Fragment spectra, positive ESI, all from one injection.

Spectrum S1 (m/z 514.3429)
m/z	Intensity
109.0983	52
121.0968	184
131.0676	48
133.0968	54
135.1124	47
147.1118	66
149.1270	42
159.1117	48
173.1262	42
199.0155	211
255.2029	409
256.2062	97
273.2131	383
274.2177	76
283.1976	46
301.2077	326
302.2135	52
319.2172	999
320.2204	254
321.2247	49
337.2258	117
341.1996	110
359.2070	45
Tentative composition C27H48NO8+. A better scan would help confirm this. Retention time: 299 s.

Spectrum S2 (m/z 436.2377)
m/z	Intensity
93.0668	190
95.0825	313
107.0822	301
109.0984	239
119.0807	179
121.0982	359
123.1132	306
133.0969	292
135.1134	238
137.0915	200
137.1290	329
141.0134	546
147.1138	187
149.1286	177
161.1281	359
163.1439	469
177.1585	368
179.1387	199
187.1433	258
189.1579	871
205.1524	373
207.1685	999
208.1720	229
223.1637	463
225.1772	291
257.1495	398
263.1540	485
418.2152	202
No confident match or formula. Retention time: 275 s.

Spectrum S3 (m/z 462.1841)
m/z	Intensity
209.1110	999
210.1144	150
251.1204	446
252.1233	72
Ranked ion formulas (unconfirmed): C26H28N3O3S+ (97% of fragment height). Retention time: 283 s.

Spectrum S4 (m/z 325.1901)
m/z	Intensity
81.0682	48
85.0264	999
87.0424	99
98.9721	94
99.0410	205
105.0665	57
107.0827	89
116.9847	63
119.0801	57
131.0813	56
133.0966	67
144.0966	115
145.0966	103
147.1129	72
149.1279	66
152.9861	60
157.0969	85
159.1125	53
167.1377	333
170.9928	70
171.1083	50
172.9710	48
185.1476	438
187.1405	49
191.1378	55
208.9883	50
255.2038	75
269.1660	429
Fragments with one fitting formula: 119.0801 C4H11N2O2+, 87.0424 C4H7O2+. Retention time: 300 s.

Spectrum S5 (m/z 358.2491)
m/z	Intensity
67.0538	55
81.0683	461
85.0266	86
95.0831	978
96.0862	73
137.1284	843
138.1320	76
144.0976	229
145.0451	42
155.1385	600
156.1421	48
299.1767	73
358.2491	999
Tentative composition C19H34NO5+. What was isolated is the M+2 isotope of that ion. Retention time: 279 s.

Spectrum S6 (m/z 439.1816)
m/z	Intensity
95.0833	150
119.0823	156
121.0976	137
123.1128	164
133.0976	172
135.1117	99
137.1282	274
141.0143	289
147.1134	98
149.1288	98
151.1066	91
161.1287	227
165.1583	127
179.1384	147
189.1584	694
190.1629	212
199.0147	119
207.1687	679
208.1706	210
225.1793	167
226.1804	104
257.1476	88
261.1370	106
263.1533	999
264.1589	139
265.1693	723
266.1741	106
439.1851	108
Fragments with one fitting formula: 151.1066 C5H15N2O3+, 135.1117 C5H15N2O2+. Retention time: 276 s.

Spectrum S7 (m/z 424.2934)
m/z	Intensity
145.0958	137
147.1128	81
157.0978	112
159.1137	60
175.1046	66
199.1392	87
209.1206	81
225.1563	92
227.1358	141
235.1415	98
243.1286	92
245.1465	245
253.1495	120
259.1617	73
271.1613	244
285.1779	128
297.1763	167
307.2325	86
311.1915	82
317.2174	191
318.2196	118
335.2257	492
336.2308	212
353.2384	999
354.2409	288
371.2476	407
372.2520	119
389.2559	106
Neutral losses: H2O + NH3 to 389.2559. Fragments with one fitting formula: 145.0958 C6H13N2O2+. Retention time: 293 s.

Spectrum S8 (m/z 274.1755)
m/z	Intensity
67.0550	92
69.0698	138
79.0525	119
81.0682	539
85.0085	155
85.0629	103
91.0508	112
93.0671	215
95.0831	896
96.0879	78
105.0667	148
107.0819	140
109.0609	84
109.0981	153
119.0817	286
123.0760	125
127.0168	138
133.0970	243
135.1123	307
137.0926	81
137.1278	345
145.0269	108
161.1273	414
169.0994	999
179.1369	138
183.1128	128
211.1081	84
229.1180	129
Neutral losses: C2H7N to 229.1180, C3H9NO2 to 183.1128. Fragments with one fitting formula: 69.0698 C5H9+, 67.0550 C5H7+. Retention time: 281 s.

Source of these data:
Organism or sample type: Homo sapiens
Mass spectrometer: impact
Method: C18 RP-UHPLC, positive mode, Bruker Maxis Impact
Material: Urine
Clinical group: non-type 1 diabetes
Dataset: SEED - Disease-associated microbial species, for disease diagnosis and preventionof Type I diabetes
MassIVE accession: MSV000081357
